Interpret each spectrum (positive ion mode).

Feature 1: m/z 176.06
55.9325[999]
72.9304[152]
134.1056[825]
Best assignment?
Reads as inorganic or metal-containing ion. A better scan would help confirm this. (p = 0.78). tR 694 s.

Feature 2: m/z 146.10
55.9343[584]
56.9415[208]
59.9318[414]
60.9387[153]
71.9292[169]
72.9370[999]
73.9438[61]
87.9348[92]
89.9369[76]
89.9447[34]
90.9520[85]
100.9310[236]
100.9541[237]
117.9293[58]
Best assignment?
Reads as inorganic or metal-containing ion. (p = 0.80). tR 695 s.

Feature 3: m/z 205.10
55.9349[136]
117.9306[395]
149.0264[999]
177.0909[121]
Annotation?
Reads as inorganic or metal-containing ion. A better scan would help confirm this. (p = 0.78) The spectrum may be mixed. tR 701 s.

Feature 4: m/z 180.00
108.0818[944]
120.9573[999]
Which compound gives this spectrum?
Reads as inorganic or metal-containing ion. A better scan would help confirm this. (p = 0.78). tR 701 s.

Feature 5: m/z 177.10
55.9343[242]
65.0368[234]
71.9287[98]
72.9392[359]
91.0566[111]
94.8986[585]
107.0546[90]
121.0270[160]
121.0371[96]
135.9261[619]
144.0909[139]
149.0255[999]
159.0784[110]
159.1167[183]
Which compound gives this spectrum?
Reads as inorganic or metal-containing ion. A better scan would help confirm this. (p = 0.78). tR 706 s.

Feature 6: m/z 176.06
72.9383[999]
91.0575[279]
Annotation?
Reads as inorganic or metal-containing ion. A better scan would help confirm this. (p = 0.78). tR 707 s.

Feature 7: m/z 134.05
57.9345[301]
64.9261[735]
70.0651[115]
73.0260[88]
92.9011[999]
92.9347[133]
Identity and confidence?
Reads as inorganic or metal-containing ion. (p = 0.80). tR 708 s.

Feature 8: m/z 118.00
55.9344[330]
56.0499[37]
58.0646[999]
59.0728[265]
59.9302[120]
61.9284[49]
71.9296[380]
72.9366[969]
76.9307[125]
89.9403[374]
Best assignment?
Reads as inorganic or metal-containing ion. (p = 0.80). tR 709 s.

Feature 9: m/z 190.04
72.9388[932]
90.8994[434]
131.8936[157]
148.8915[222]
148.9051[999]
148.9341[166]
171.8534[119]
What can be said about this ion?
Reads as inorganic or metal-containing ion. (p = 0.80). tR 710 s.

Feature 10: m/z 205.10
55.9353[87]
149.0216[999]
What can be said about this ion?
Reads as inorganic or metal-containing ion. A better scan would help confirm this. (p = 0.78). tR 711 s.

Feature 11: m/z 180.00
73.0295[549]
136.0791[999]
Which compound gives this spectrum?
Reads as inorganic or metal-containing ion. A better scan would help confirm this. (p = 0.78). tR 712 s.

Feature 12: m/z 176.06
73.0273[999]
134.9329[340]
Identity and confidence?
Reads as inorganic or metal-containing ion. A better scan would help confirm this. (p = 0.78). tR 715 s.

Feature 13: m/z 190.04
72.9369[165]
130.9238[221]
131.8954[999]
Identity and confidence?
Reads as inorganic or metal-containing ion. A better scan would help confirm this. (p = 0.78). tR 718 s.

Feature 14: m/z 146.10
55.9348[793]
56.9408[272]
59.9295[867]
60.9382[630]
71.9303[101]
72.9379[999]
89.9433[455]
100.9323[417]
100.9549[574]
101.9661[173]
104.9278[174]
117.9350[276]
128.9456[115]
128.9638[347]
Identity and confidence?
Reads as inorganic or metal-containing ion. (p = 0.80). tR 719 s.

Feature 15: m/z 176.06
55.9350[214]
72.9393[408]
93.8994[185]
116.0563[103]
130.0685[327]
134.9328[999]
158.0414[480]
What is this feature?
Reads as inorganic or metal-containing ion. A better scan would help confirm this. (p = 0.78). tR 720 s.

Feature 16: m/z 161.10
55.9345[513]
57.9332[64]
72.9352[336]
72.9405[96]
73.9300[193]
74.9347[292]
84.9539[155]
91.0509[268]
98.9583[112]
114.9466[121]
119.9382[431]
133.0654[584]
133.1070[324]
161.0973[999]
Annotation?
Reads as inorganic or metal-containing ion. A better scan would help confirm this. (p = 0.78). tR 721 s.

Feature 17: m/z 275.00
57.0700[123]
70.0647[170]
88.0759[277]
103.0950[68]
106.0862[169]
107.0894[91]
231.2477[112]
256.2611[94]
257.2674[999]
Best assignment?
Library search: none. No confident formula. tR 725 s.

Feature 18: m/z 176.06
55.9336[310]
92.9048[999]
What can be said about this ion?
Reads as inorganic or metal-containing ion. A better scan would help confirm this. (p = 0.78). tR 726 s.

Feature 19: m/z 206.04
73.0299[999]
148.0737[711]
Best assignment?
Reads as inorganic or metal-containing ion. A better scan would help confirm this. (p = 0.78). tR 726 s.

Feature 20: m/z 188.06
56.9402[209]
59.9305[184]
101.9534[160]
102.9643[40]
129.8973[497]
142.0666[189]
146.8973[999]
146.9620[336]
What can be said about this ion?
Reads as inorganic or metal-containing ion. (p = 0.80). tR 731 s.

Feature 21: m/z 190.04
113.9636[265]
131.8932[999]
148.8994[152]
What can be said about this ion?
Reads as inorganic or metal-containing ion. A better scan would help confirm this. (p = 0.78). tR 731 s.

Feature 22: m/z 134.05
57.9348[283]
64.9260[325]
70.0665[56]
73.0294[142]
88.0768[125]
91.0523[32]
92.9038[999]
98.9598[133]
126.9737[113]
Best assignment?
Reads as inorganic or metal-containing ion. (p = 0.80). tR 731 s.

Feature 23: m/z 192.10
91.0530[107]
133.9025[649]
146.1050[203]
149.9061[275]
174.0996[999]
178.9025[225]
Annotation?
Reads as inorganic or metal-containing ion. A better scan would help confirm this. (p = 0.78). tR 734 s.

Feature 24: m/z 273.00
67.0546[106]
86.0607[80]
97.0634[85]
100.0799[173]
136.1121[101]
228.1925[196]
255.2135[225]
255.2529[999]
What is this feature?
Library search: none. No confident formula. tR 736 s.

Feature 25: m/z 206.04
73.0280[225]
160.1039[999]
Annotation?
Reads as inorganic or metal-containing ion. A better scan would help confirm this. (p = 0.78). tR 736 s.

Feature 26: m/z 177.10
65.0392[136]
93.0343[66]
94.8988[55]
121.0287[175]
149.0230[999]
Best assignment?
Reads as inorganic or metal-containing ion. A better scan would help confirm this. (p = 0.78). tR 737 s.

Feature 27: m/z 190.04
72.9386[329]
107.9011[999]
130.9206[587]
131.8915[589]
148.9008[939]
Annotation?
Reads as inorganic or metal-containing ion. A better scan would help confirm this. (p = 0.78). tR 741 s.

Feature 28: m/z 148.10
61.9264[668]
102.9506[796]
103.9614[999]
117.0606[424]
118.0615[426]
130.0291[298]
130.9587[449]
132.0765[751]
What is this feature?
Reads as inorganic or metal-containing ion. (p = 0.80). tR 744 s.

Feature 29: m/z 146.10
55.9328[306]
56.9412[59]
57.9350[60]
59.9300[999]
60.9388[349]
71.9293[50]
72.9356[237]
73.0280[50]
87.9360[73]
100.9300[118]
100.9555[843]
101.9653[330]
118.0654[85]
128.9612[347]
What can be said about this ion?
Reads as inorganic or metal-containing ion. (p = 0.80). tR 747 s.

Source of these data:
Acquired on: ABI Sciex 5600 TripleTOF
Study design: Mouse serum tryptophan metabolites were measured to test whether their levels depend on AHR and CYP1A1 expression. Serum from wild type, Ahr heterozygous and Ahr knockout mice on chow was compared, and wild type mice with or without PCB126 exposure were also compared.
Run type: standard
Sample: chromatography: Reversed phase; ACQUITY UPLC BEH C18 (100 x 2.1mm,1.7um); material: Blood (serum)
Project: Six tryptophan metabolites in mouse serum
